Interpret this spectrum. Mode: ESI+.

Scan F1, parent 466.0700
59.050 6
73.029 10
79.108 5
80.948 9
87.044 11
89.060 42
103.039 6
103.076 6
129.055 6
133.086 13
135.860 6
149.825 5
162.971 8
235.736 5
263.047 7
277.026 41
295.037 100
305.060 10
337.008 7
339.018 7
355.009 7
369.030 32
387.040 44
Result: Small ions: 133.086 C6H13O3+, 129.055 C6H9O3+, 103.076 C5H11O2+, 103.039 C4H7O3+, 89.060 C4H9O2+, 87.044 C4H7O2+, 73.029 C3H5O2+, 59.050 C3H7O+. Often a marker: 89.060 (polyethylene glycol unit); isomers are possible. Formula candidates: C22H16N3O7S+ 0.18. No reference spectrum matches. Retention time: 155 s.

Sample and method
Source given for the study: environmental samples
MS platform: Q Exactive
Study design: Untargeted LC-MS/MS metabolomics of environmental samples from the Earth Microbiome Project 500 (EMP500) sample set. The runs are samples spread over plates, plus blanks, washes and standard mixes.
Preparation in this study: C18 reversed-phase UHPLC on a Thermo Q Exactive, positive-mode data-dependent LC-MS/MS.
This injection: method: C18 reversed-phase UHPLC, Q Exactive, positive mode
Data set: EMP 500 Metabolomics
Keywords: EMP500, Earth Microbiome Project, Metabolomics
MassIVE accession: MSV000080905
